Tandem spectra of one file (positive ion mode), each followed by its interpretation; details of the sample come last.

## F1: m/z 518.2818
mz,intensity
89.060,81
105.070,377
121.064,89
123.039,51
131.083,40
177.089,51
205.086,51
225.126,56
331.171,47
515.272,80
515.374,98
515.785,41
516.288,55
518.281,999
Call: Low-mass fragments fit 105.070 C8H9+, 89.060 C4H9O2+. No confident formula. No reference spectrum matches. tR 353 s.

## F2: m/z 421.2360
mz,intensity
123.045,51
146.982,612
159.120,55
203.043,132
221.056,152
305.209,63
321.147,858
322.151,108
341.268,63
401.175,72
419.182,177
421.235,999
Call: C18H39NaO7P+; most likely C18H39O7P as [M+Na]+. No structure assigned. tR 402 s.

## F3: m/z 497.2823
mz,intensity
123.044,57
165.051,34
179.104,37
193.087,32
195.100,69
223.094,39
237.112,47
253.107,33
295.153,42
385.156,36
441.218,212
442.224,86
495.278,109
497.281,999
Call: [M+H]+ of C24H40N4O5S; best candidate, uncertain: Cc1c(C)c(S(=O)(=O)NC(N)=NCCCC(N)C(=O)OC(C)(C)C)c(C)c2c1OC(C)(C)CC2. This scan alone may not settle the call. Confidence 0.51. tR 481 s.
Peak formulas, by exact mass: 441.218 C20H33N4O5S+ | 385.156 C16H25N4O5S+ | 295.153 C16H23O5+ | 195.100 C11H15O3+ | 165.051 C4H9N2O5+
Structure candidates for C24H40N4O5S [M+H]+, most likely first: Cc1c(C)c(S(=O)(=O)NC(N)=NCCCC(N)C(=O)OC(C)(C)C)c(C)c2c1OC(C)(C)CC2: 51% | not listed: 49%

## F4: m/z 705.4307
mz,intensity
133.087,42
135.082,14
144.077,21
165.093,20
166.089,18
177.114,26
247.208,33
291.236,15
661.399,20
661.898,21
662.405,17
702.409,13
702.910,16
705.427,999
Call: Best ion formula, uncertain: C32H65O16+. This scan alone may not settle the call. tR 414 s.

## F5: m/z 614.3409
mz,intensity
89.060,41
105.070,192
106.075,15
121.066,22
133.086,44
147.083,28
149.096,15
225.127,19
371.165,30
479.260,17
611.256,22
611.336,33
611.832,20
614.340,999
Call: Low-mass fragments fit 105.070 C8H9+, 89.060 C4H9O2+. No confident formula. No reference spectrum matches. tR 405 s.

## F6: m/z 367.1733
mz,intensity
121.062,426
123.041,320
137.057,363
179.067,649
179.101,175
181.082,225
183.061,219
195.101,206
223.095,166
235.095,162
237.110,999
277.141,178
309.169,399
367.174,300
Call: C17H28NaO7+; most likely C17H28O7 as [M+Na]+. No structure assigned. This scan alone may not settle the call. Confidence 0.76. tR 620 s.
Peak formulas, by exact mass: 367.174 C17H28NaO7+ (precursor) | 235.095 C11H16NaO4+ | 195.101 C11H15O3+ | 183.061 C7H12NaO4+ | 181.082 C8H14NaO3+ | 179.067 C8H12NaO3+ | 137.057 C6H10NaO2+ | 121.062 C6H10NaO+

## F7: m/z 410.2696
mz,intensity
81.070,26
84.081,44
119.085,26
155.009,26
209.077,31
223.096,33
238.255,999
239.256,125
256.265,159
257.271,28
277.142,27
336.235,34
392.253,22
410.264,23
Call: Composition C19H41NO6P+; not identified further. tR 361 s.

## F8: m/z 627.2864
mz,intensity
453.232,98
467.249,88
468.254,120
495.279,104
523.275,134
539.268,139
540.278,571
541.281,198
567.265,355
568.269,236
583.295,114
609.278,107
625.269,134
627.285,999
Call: Neutral losses: CO2 to 583.295, C2H4O2 to 567.265. Candidate ion formulas, none certain: C27H47O16+ (96% of fragment height); C33H43N2O10+ (100% of fragment height). The first would be C27H46O16 as [M+H]+. If C27H47O16+: main product ions: 609.278 C27H45O15+, 583.295 C26H47O14+, 567.265 C25H43O14+, 539.268 C24H43O13+, 523.275 C24H43O12+, 495.279 C23H43O11+, 467.249 C21H39O11+, 453.232 C20H37O11+. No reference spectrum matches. tR 474 s.

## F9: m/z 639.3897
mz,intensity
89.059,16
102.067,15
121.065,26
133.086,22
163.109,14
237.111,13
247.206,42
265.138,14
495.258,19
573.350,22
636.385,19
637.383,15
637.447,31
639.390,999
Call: Low-mass fragments fit 121.065 C8H9O+, 89.059 C4H9O2+. No confident formula. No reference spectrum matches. tR 417 s.

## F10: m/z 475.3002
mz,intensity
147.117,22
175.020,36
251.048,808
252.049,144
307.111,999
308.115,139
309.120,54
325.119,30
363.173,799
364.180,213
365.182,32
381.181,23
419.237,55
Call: C28H44O4P+; most likely C28H43O4P as [M+H]+. No structure assigned. Likely class: Organic phosphoric acids and derivatives. Confidence 0.90. tR 479 s.
Peak formulas, by exact mass: 363.173 C20H28O4P+ | 307.111 C16H20O4P+
Structure candidates for C28H43O4P [M+H]+, most likely first: bis(2,4-ditert-butylphenyl) hydrogen phosphate, CC(C)(C)c1ccc(OP(=O)(O)Oc2ccc(C(C)(C)C)cc2C(C)(C)C)c(C(C)(C)C)c1: 30% | bis(2,6-ditert-butylphenyl) hydrogen phosphate, CC(C)(C)c1cccc(C(C)(C)C)c1OP(=O)(O)Oc1c(C(C)(C)C)cccc1C(C)(C)C: 7% | CC(C)(C)CC(C)(C)c1ccc(OP(=O)(O)Oc2ccc(C(C)(C)CC(C)(C)C)cc2)cc1: 4% | bis(3,5-ditert-butylphenyl) hydrogen phosphate, CC(C)(C)c1cc(OP(=O)(O)Oc2cc(C(C)(C)C)cc(C(C)(C)C)c2)cc(C(C)(C)C)c1: 3% | not listed: 56%

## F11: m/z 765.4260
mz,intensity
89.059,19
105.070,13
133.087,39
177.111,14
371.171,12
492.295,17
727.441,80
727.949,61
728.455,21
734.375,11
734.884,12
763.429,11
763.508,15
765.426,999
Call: Low-mass fragments fit 105.070 C8H9+, 89.059 C4H9O2+. No confident formula. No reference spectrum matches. tR 412 s.

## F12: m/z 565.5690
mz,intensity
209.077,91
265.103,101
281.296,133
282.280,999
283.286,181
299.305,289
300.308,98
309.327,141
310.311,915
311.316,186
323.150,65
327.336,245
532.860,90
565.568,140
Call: Likely N-[2-(hexadecanoylamino)ethyl]octadecanamide, CCCCCCCCCCCCCCCCCC(=O)NCCNC(=O)CCCCCCCCCCCCCCC or a close isomer (C36H72N2O2, [M+H]+). Confidence 0.71. tR 542 s.
Peak formulas, by exact mass: 565.568 C36H73N2O2+ (precursor) | 327.336 C20H43N2O+ | 310.311 C20H40NO+ | 309.327 C20H41N2+ | 299.305 C18H39N2O+ | 282.280 C18H36NO+ | 281.296 C18H37N2+
Structure candidates for C36H72N2O2 [M+H]+, most likely first: N-[2-(hexadecanoylamino)ethyl]octadecanamide, CCCCCCCCCCCCCCCCCC(=O)NCCNC(=O)CCCCCCCCCCCCCCC: 71% | not listed: 29%

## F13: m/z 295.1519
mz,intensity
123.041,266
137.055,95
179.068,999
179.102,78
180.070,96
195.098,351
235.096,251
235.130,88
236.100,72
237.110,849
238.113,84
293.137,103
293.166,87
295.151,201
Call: Best ion formula, uncertain: C14H24NaO5+. Confidence 0.80. tR 598 s.
Peak formulas, by exact mass: 295.151 C14H24NaO5+ (precursor) | 235.130 C12H20NaO3+ | 195.098 C9H16NaO3+ | 179.068 C8H12NaO3+
Structure candidates for C14H24O5 [M+Na]+, most likely first: 1,2-bis[(4S)-2,2-dimethyl-1,3-dioxolan-4-yl]but-3-en-2-ol, C=CC(O)(CC1COC(C)(C)O1)C1COC(C)(C)O1: 16% | not listed: 84%

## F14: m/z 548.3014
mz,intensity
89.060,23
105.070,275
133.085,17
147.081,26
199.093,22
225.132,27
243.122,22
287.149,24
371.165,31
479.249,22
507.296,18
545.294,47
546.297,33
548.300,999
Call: Low-mass fragments fit 105.070 C8H9+, 89.060 C4H9O2+. No confident formula. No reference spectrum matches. tR 408 s.

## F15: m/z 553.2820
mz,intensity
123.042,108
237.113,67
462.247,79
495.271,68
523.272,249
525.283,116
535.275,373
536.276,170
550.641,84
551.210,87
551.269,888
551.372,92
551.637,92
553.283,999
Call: Neutral losses: CO to 525.283, CH2O to 523.272. No confident formula. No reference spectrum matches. tR 477 s.

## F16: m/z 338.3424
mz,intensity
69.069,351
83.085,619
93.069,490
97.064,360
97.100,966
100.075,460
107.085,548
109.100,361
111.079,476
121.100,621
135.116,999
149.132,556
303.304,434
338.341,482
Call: C22H44NO+; most likely C22H43NO as [M+H]+. No structure assigned. Likely class: Fatty Acyls. Confidence 0.95. tR 580 s.
Peak formulas, by exact mass: 338.341 C22H44NO+ (precursor) | 303.304 C22H39+ | 149.132 C11H17+ | 135.116 C10H15+ | 121.100 C9H13+ | 111.079 C7H11O+ | 109.100 C8H13+ | 107.085 C8H11+ | 100.075 C5H10NO+ | 97.100 C7H13+ | 97.064 C6H9O+ | 93.069 C7H9+ | 83.085 C6H11+ | 69.069 C5H9+

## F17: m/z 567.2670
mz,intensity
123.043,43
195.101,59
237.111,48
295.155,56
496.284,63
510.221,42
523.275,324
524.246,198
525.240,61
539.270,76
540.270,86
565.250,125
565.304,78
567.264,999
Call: Neutral losses: CO to 539.270, CO2 to 523.275. No confident formula. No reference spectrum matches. tR 470 s.

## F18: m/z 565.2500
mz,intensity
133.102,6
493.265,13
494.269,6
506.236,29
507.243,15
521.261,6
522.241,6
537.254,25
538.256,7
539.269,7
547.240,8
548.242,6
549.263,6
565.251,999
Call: Neutral losses: H2O to 547.240, CO to 537.254, HNCO to 522.241. No confident formula. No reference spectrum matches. tR 420 s.

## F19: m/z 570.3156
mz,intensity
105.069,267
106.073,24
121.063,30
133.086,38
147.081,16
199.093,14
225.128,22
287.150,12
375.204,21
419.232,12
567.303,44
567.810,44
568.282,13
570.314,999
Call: Low-mass fragments fit 133.086 C6H13O3+, 105.069 C8H9+. No confident formula. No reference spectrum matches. tR 407 s.

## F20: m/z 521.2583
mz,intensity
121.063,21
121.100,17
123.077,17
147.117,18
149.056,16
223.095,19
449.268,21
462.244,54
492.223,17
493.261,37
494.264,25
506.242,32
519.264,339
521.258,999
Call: Neutral losses: CO to 493.261. Low-mass fragments fit 147.117 C11H15+. No confident formula. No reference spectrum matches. tR 484 s.

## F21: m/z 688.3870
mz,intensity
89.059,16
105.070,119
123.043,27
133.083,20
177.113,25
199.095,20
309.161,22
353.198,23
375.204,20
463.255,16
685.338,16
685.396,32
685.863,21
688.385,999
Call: Low-mass fragments fit 105.070 C8H9+, 89.059 C4H9O2+. No confident formula. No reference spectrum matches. tR 443 s.

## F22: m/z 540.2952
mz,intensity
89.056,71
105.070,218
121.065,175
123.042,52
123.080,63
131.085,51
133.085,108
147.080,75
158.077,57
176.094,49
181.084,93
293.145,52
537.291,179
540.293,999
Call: Low-mass fragments fit 131.085 C10H11+, 105.070 C8H9+. No confident formula. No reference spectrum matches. tR 358 s.

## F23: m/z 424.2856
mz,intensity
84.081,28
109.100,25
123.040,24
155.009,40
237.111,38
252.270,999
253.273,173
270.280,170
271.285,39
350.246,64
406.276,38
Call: Best ion formula, uncertain: C20H43NO6P+. This scan alone may not settle the call. Confidence 0.72. tR 376 s.
Peak formulas, by exact mass: 350.246 C17H37NO4P+ | 270.280 C17H36NO+ | 252.270 C17H34N+

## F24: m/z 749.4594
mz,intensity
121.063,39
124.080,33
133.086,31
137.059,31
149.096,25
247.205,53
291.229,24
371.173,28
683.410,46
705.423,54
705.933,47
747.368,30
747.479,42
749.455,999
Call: Best ion formula, uncertain: C34H69O17+. This scan alone may not settle the call. Confidence 0.70. tR 416 s.
Peak formulas, by exact mass: 749.455 C34H69O17+ (precursor) | 705.423 C32H65O16+ | 291.229 C19H31O2+ | 247.205 C17H27O+ | 149.096 C10H13O+ | 137.059 C8H9O2+ | 133.086 C6H13O3+ | 121.063 C8H9O+
Structure candidates for C34H70O18 [M+H-H2O]+, most likely first: HO-PEG17-OH, OCCOCCOCCOCCOCCOCCOCCOCCOCCOCCOCCOCCOCCOCCOCCOCCOCCO: 30% | not listed: 70%

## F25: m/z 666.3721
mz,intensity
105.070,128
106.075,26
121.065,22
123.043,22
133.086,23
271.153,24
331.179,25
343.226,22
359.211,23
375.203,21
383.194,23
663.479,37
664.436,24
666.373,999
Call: Low-mass fragments fit 121.065 C8H9O+, 105.070 C8H9+. No confident formula. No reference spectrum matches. tR 442 s.

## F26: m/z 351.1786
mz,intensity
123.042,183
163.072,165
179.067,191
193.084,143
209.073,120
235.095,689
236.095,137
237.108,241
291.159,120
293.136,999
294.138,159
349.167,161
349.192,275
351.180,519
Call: C17H28NaO6+; most likely C17H28O6 as [M+Na]+. No structure assigned. tR 602 s.

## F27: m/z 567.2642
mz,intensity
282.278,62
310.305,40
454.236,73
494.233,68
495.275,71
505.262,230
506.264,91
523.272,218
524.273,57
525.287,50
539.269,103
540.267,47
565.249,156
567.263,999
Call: Neutral losses: CO to 539.269, CO2 to 523.272. No confident formula. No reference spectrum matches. tR 509 s.

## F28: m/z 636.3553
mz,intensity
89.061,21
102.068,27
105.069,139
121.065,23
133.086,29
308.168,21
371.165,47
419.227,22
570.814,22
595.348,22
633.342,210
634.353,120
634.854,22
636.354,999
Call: Low-mass fragments fit 105.069 C8H9+, 89.061 C4H9O2+. No confident formula. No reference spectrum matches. tR 408 s.

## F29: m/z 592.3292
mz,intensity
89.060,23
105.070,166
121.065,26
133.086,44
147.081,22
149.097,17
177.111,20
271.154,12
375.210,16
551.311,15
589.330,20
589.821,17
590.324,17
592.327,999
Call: Low-mass fragments fit 121.065 C8H9O+, 105.070 C8H9+, 89.060 C4H9O2+. No confident formula. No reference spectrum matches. tR 406 s.

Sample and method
Species: Ceratotherium simum simum
Instrument: maXis
Preparation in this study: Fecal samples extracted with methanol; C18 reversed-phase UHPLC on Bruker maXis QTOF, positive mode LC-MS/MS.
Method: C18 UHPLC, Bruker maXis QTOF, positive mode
Material: feces
Extract: methanol
Title: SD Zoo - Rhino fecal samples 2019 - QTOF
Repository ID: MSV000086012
